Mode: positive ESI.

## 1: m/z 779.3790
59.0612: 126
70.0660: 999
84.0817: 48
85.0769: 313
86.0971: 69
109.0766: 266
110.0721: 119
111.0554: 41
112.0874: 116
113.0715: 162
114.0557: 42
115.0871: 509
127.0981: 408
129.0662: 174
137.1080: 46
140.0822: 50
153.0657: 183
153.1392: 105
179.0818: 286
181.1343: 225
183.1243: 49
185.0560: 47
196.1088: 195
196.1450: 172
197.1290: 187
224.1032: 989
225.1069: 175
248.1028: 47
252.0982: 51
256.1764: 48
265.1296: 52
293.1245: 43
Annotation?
By mass alone: 153.1392 C9H17N2+, 140.0822 C6H10N3O+, 129.0662 C5H9N2O2+, 127.0981 C5H11N4+, 115.0871 C5H11N2O+, 113.0715 C5H9N2O+, 112.0874 C5H10N3+, 109.0766 C6H9N2+, 86.0971 C5H12N+, 85.0769 C4H9N2+, 70.0660 C4H8N+, 59.0612 C2H7N2+. RT 580 s.

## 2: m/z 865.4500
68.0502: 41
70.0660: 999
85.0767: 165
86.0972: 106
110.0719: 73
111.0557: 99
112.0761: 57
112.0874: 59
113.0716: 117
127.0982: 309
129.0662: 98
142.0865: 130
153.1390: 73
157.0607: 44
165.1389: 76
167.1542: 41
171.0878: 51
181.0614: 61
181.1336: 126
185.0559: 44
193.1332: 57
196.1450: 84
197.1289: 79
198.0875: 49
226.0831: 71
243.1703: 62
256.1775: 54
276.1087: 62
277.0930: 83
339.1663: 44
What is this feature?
By mass alone: 171.0878 C6H11N4O2+, 165.1389 C10H17N2+, 153.1390 C9H17N2+, 129.0662 C5H9N2O2+, 127.0982 C5H11N4+, 113.0716 C5H9N2O+, 112.0874 C5H10N3+, 112.0761 C6H10NO+, 111.0557 C5H7N2O+, 110.0719 C5H8N3+, 86.0972 C5H12N+, 85.0767 C4H9N2+, 70.0660 C4H8N+. RT 602 s.

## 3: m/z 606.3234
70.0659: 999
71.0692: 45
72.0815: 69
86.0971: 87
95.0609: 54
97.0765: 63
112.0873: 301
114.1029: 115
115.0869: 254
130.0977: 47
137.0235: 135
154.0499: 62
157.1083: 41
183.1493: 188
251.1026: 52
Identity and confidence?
Tentatively nazumamide A, CCC(NC(=O)C(NC(=O)C1CCCN1C(=O)C(CCCNC(=N)N)NC(=O)c1cc(O)ccc1O)C(C)CC)C(=O)O or a related isomer (C28H43N7O8, [M+H]+). Class: Carboxylic acids and derivatives. RT 589 s.
Peak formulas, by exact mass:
- 183.1493 C10H19N2O+
- 157.1083 C6H13N4O+
- 154.0499 C7H8NO3+
- 137.0235 C7H5O3+
- 130.0977 C5H12N3O+
- 115.0869 C5H11N2O+
- 114.1029 C5H12N3+
- 112.0873 C5H10N3+
- 97.0765 C5H9N2+
- 95.0609 C5H7N2+
- 86.0971 C5H12N+
- 72.0815 C4H10N+
- 70.0659 C4H8N+
Possible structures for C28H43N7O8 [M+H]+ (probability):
- nazumamide A, CCC(NC(=O)C(NC(=O)C1CCCN1C(=O)C(CCCNC(=N)N)NC(=O)c1cc(O)ccc1O)C(C)CC)C(=O)O: 0.63
- CCC(C)C(NC(=O)C1CCCN1C(=O)C(CCCNC(=N)N)NC(=O)c1cc(O)ccc1O)C(=O)C(N)(CC)C(=O)O: 0.07
- other: 0.30

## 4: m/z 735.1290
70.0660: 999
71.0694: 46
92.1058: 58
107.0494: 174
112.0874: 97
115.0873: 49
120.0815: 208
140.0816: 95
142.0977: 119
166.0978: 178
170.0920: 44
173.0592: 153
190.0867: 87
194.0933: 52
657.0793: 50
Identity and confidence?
By mass alone: 166.0978 C8H12N3O+, 142.0977 C6H12N3O+, 120.0815 C8H10N+, 112.0874 C5H10N3+, 107.0494 C7H7O+, 70.0660 C4H8N+. RT 594 s.

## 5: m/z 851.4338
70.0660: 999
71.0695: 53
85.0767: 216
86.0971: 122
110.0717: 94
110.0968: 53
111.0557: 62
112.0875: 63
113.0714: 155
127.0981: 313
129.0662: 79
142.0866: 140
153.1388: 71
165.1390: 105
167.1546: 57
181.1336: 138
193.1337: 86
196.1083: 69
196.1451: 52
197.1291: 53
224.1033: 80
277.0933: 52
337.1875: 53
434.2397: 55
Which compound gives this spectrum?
By mass alone: 167.1546 C10H19N2+, 165.1390 C10H17N2+, 153.1388 C9H17N2+, 142.0866 C7H12NO2+, 129.0662 C5H9N2O2+, 127.0981 C5H11N4+, 113.0714 C5H9N2O+, 112.0875 C5H10N3+, 111.0557 C5H7N2O+, 110.0968 C7H12N+, 110.0717 C5H8N3+, 86.0971 C5H12N+, 85.0767 C4H9N2+, 70.0660 C4H8N+. RT 595 s.

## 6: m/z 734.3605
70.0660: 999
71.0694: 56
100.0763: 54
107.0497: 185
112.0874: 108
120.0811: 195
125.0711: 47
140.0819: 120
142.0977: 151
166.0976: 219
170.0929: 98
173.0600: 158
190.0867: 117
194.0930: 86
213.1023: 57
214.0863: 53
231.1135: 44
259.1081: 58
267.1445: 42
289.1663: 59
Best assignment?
By mass alone: 170.0929 C7H12N3O2+, 166.0976 C8H12N3O+, 142.0977 C6H12N3O+, 140.0819 C6H10N3O+, 120.0811 C8H10N+, 112.0874 C5H10N3+, 107.0497 C7H7O+, 100.0763 C5H10NO+, 70.0660 C4H8N+. RT 599 s.

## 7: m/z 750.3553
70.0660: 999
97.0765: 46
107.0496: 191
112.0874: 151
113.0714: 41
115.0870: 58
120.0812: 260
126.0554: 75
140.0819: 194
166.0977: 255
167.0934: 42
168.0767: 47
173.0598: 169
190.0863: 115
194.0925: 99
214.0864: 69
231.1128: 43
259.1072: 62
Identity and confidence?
Tentative composition C36H48N9O9+. RT 603 s.
Peak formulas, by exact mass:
- 231.1128 C13H15N2O2+
- 214.0864 C13H12NO2+
- 194.0925 C9H12N3O2+
- 190.0863 C11H12NO2+
- 173.0598 C11H9O2+
- 168.0767 C7H10N3O2+
- 167.0934 C7H11N4O+
- 166.0977 C8H12N3O+
- 140.0819 C6H10N3O+
- 126.0554 C6H8NO2+
- 120.0812 C8H10N+
- 115.0870 C5H11N2O+
- 113.0714 C5H9N2O+
- 112.0874 C5H10N3+
- 107.0496 C7H7O+
- 97.0765 C5H9N2+
- 70.0660 C4H8N+

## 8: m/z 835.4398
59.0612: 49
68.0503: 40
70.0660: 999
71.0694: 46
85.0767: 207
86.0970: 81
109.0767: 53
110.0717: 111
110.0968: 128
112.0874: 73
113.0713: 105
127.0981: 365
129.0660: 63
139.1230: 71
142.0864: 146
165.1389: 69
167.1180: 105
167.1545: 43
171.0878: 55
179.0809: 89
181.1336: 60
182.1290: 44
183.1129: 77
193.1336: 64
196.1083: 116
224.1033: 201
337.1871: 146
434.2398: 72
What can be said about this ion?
By mass alone: 171.0878 C6H11N4O2+, 165.1389 C10H17N2+, 139.1230 C8H15N2+, 129.0660 C5H9N2O2+, 127.0981 C5H11N4+, 113.0713 C5H9N2O+, 112.0874 C5H10N3+, 110.0968 C7H12N+, 110.0717 C5H8N3+, 109.0767 C6H9N2+, 86.0970 C5H12N+, 85.0767 C4H9N2+, 70.0660 C4H8N+. RT 591 s.

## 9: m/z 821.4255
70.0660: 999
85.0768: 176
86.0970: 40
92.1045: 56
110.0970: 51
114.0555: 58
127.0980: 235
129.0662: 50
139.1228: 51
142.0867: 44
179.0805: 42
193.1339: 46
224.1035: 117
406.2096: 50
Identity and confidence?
By mass alone: 139.1228 C8H15N2+, 129.0662 C5H9N2O2+, 127.0980 C5H11N4+, 114.0555 C5H8NO2+, 110.0970 C7H12N+, 85.0768 C4H9N2+, 70.0660 C4H8N+. RT 588 s.

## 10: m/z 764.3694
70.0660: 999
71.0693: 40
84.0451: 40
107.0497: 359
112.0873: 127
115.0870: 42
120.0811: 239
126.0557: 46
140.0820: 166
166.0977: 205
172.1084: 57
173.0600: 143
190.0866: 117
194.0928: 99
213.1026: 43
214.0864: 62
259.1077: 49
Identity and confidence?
Tentative composition C37H50N9O9+. RT 616 s.
Peak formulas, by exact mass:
- 214.0864 C13H12NO2+
- 213.1026 C13H13N2O+
- 194.0928 C9H12N3O2+
- 190.0866 C11H12NO2+
- 173.0600 C11H9O2+
- 172.1084 C7H14N3O2+
- 166.0977 C8H12N3O+
- 140.0820 C6H10N3O+
- 126.0557 C6H8NO2+
- 120.0811 C8H10N+
- 115.0870 C5H11N2O+
- 112.0873 C5H10N3+
- 107.0497 C7H7O+
- 84.0451 C4H6NO+
- 70.0660 C4H8N+

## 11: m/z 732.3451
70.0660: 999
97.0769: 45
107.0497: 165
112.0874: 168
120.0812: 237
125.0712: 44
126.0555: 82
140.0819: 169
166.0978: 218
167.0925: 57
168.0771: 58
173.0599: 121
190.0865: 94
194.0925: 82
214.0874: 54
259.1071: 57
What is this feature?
Tentatively cyclotheonamide A, N=C(N)NCCCC1NC(=O)C2CCCN2C(=O)C(NC=O)CNC(=O)C=CC(Cc2ccc(O)cc2)NC(=O)C(Cc2ccccc2)NC(=O)C1=O or a related isomer (C36H45N9O8, [M+H]+). RT 614 s.
Peak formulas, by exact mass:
- 214.0874 C13H12NO2+
- 194.0925 C9H12N3O2+
- 190.0865 C11H12NO2+
- 173.0599 C11H9O2+
- 168.0771 C7H10N3O2+
- 166.0978 C8H12N3O+
- 140.0819 C6H10N3O+
- 126.0555 C6H8NO2+
- 125.0712 C6H9N2O+
- 120.0812 C8H10N+
- 112.0874 C5H10N3+
- 107.0497 C7H7O+
- 97.0769 C5H9N2+
- 70.0660 C4H8N+
Possible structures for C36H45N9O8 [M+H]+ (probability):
- cyclotheonamide A, N=C(N)NCCCC1NC(=O)C2CCCN2C(=O)C(NC=O)CNC(=O)C=CC(Cc2ccc(O)cc2)NC(=O)C(Cc2ccccc2)NC(=O)C1=O: 0.42
- N=C(N)N1CCCC2NC(=O)C3CCCN3C(=O)C(NC=O)CNC(=O)C=CC(Cc3ccc(O)cc3)NC(=O)C(Cc3ccccc3)NC(=O)C21O: 0.05
- NC1=NC(=O)C2(O)C(NC(=O)C3CCCN3C(=O)C(CNC(=O)CC3NC(Cc4ccccc4)C(=O)NC3Cc3ccc(O)cc3)NC=O)CCCN12: 0.03
- NC1=NC(=O)C2(O)C(NC(=O)C3CCCN3C(=O)C(CNC(=O)C=CC(Cc3ccc(O)cc3)NC(=O)C(N)Cc3ccccc3)NC=O)CCCN12: 0.03
- other: 0.47

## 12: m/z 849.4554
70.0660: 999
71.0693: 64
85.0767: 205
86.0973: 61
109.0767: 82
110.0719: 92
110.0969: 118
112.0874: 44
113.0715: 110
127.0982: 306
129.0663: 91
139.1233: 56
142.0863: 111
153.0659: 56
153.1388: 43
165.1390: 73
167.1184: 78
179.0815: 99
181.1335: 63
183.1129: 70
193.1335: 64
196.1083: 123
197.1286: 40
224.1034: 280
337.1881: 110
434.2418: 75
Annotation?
By mass alone: 167.1184 C9H15N2O+, 165.1390 C10H17N2+, 139.1233 C8H15N2+, 129.0663 C5H9N2O2+, 127.0982 C5H11N4+, 113.0715 C5H9N2O+, 110.0969 C7H12N+, 110.0719 C5H8N3+, 109.0767 C6H9N2+, 86.0973 C5H12N+, 85.0767 C4H9N2+, 70.0660 C4H8N+. RT 615 s.

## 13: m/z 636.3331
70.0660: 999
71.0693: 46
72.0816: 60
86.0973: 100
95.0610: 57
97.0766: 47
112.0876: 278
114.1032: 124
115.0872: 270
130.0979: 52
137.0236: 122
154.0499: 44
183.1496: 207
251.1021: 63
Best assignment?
By mass alone: 130.0979 C5H12N3O+, 115.0872 C5H11N2O+, 114.1032 C5H12N3+, 112.0876 C5H10N3+, 95.0610 C5H7N2+, 86.0973 C5H12N+, 72.0816 C4H10N+, 70.0660 C4H8N+. RT 582 s.

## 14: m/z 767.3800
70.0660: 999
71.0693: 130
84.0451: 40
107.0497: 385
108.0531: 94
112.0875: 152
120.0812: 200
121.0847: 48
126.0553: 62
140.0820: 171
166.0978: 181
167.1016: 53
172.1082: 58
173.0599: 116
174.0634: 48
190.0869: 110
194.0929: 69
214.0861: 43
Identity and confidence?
By mass alone: 172.1082 C7H14N3O2+, 166.0978 C8H12N3O+, 140.0820 C6H10N3O+, 126.0553 C6H8NO2+, 120.0812 C8H10N+, 112.0875 C5H10N3+, 107.0497 C7H7O+, 70.0660 C4H8N+. RT 617 s.

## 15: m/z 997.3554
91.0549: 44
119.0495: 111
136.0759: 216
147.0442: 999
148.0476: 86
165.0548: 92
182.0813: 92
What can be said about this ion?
Tentative composition C48H53N8O16+. RT 611 s.
Peak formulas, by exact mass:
- 182.0813 C9H12NO3+
- 165.0548 C9H9O3+
- 147.0442 C9H7O2+
- 136.0759 C8H10NO+
- 119.0495 C8H7O+
- 91.0549 C7H7+

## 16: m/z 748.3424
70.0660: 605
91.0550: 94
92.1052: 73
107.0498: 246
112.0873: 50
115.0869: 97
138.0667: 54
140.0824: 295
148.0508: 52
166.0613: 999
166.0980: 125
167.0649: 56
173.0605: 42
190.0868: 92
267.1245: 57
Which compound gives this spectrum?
By mass alone: 166.0980 C8H12N3O+, 140.0824 C6H10N3O+, 138.0667 C6H8N3O+, 115.0869 C5H11N2O+, 112.0873 C5H10N3+, 107.0498 C7H7O+, 91.0550 C7H7+, 70.0660 C4H8N+. RT 583 s.

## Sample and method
Source: Theonella swinhoei
MS platform: Q Exactive
Preparation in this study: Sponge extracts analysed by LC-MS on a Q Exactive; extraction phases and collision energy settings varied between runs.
Dataset: Theonella swinhoei (white chemotype)
